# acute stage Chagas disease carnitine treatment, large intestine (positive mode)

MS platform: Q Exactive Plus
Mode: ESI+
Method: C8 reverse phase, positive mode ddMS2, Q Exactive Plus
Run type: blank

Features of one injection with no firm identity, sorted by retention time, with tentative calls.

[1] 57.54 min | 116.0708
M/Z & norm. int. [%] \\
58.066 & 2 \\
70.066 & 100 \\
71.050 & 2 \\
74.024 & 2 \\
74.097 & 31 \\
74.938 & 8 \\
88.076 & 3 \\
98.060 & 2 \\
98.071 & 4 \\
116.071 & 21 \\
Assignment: [M+H]+ of C5H9NO2; probably Proline, O=C(O)C1CCCN1 or a near isomer. Likely class: Carboxylic acids and derivatives.
Fragment ions: 70.066 C4H8N+ (loss of CH2O2); 116.071 C5H10NO2+ precursor
Possible structures for C5H9NO2 [M+H]+ (probability): Proline, O=C(O)C1CCCN1: 50%; 2-(prop-1-enylamino)acetic acid, CC=CNCC(=O)O: 3%; not listed: 47%

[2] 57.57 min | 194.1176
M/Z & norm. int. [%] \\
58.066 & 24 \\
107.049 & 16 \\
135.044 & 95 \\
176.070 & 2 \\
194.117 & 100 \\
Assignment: Tentatively (4-carboxyphenyl)methyl-trimethylazanium, C[N+](C)(C)Cc1ccc(C(=O)O)cc1 (C11H16NO2, [M]+).
Fragment ions: 58.066 C3H8N+ (loss of C8H8O2); 107.049 C7H7O+ (loss of C4H9NO); 135.044 C8H7O2+ (loss of C3H9N); 194.117 C11H16NO2+ precursor
Possible structures for C11H16NO2 [M]+ (probability): (4-carboxyphenyl)methyl-trimethylazanium, C[N+](C)(C)Cc1ccc(C(=O)O)cc1: 58%; (3-carboxyphenyl)methyl-trimethylazanium, C[N+](C)(C)Cc1cccc(C(=O)O)c1: 6%; not listed: 36%

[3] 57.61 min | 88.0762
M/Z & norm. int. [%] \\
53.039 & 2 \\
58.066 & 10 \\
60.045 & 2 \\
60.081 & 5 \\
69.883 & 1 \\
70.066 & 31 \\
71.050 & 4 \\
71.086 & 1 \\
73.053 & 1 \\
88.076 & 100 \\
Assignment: Ion C4H10NO+, likely [M+H]+ of C4H9NO; structure open.
Fragment ions: 53.039 C4H5+ (loss of H2O + NH3); 58.066 C3H8N+ (loss of CH2O); 60.045 C2H6NO+ (loss of C2H4); 60.081 C3H10N+ (loss of CO); 70.066 C4H8N+ (loss of H2O); 71.050 C4H7O+ (loss of NH3); 88.076 C4H10NO+ precursor
Possible structures for C4H9NO [M+H]+ (probability): 2-methylazetidin-2-ol, CC1(O)CCN1: 7%; 3-aminobut-3-en-2-ol, C=C(N)C(C)O: 5%; 1-imino-2-methylpropan-2-ol, CC(C)(O)C=N: 3%; not listed: 85%

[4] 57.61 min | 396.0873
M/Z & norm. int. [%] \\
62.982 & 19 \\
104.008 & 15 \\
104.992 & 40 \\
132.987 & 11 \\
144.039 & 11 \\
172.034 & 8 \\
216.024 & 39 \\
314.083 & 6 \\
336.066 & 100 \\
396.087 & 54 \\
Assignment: Precursor loses C2H4O2 to 336.066, C6H12O6 to 216.024.

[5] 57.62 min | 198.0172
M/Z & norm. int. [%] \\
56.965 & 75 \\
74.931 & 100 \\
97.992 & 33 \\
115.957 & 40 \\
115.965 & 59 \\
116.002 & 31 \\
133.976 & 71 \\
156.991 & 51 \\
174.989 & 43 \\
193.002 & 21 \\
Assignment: Reads as calcium adduct ion (CaC5H11O4Na+).

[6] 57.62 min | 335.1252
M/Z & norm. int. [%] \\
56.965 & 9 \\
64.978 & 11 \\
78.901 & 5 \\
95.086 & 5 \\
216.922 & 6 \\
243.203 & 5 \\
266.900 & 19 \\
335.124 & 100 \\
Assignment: Ion formula C19H20NaO4+; adduct and structure open. This ion alone may not settle the call.

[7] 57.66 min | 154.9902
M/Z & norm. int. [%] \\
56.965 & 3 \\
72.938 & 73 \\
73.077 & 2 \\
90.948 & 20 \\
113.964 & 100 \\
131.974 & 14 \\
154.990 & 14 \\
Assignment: Likely inorganic or metal-containing ion.

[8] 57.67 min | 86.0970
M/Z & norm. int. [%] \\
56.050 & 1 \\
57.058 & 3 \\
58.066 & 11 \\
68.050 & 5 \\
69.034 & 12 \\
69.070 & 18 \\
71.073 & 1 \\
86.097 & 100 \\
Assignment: Precursor loses NH3 to 69.070, C2H4 to 58.066.

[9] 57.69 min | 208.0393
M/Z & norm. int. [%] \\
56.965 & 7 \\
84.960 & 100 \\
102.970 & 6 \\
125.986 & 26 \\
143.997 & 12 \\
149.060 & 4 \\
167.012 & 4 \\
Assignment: Likely inorganic or metal-containing ion.

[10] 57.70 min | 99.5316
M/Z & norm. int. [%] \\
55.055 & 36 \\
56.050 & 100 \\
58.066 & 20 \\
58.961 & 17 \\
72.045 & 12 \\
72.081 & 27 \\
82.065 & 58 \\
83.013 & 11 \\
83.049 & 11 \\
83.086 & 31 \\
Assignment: Unknown.

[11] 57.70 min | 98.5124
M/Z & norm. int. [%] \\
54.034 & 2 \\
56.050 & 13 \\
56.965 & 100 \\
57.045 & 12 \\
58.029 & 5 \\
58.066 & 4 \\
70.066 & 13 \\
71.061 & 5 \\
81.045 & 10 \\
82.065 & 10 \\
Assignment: Unknown.

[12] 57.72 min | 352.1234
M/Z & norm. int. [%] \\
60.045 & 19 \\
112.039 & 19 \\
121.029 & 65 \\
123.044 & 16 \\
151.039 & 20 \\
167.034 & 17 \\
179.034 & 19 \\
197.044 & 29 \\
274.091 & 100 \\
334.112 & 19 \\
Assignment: Ion C13H22NO10+, likely [M+H]+ of C13H21NO10; structure open. Likely class: Organooxygen compounds.
Fragment ions: 60.045 C2H6NO+; 112.039 C5H6NO2+; 121.029 C7H5O2+; 123.044 C7H7O2+; 151.039 C8H7O3+; 167.034 C8H7O4+ (loss of C5H15NO6); 179.034 C9H7O4+ (loss of C4H15NO6)
Possible structures for C13H21NO10 [M+H]+ (probability): N-Acetyl-9-O-acetylneuraminic acid, CC(=O)NC1C(O)CC(O)(C(=O)O)OC1C(O)C(O)COC(C)=O: 28%; CC(=O)NC1C(OC(C)=O)CC(O)(C(=O)O)OC1C(O)C(O)CO: 12%; 7-O-Acetyl-N-acetylneuraminic acid, CC(=O)NC1C(O)CC(O)(C(=O)O)OC1C(OC(C)=O)C(O)CO: 7%; CC(=O)NC1C(O)CC(OC(C)=O)(C(=O)O)OC1C(O)C(O)CO: 4%; CC(=O)N(C(C)=O)C1C(O)CC(O)(C(=O)O)OC1C(O)C(O)CO: 3%; not listed: 46%

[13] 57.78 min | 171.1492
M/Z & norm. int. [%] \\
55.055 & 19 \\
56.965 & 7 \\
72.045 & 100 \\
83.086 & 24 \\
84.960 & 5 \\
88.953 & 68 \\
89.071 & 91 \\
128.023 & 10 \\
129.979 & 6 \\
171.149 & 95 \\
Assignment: Tentatively 3-Cyclohexyl-1,1-dimethylurea, CN(C)C(=O)NC1CCCCC1 (C9H18N2O, [M+H]+).
Fragment ions: 55.055 C4H7+ (loss of C5H12N2O); 72.045 C3H6NO+ (loss of C6H13N); 83.086 C6H11+ (loss of C3H8N2O); 89.071 C3H9N2O+ (loss of C6H10); 171.149 C9H19N2O+ precursor
Possible structures for C9H18N2O [M+H]+ (probability): 3-Cyclohexyl-1,1-dimethylurea, CN(C)C(=O)NC1CCCCC1: 56%; not listed: 44%

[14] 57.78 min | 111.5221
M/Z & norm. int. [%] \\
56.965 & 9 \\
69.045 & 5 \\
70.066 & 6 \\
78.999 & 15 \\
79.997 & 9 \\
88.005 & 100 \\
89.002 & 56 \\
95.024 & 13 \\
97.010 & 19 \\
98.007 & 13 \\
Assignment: Unknown.

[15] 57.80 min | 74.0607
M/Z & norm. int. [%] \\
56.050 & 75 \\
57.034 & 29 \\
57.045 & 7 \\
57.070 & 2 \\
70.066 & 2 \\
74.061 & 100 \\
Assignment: Ion formula probably C3H8NO+.
Fragment ions: 56.050 C3H6N+ (loss of H2O); 57.034 C3H5O+ (loss of NH3); 74.061 C3H8NO+ precursor
Possible structures for C3H7NO [M+H]+ (probability): 2-aminoprop-2-en-1-ol, C=C(N)CO: 15%; N-Methylacetamide, CNC(C)=O: 11%; Propanamide, CCC(N)=O: 9%; 3-aminoprop-2-en-1-ol, NC=CCO: 8%; Aminoacetone, CC(=O)CN: 7%; not listed: 50%
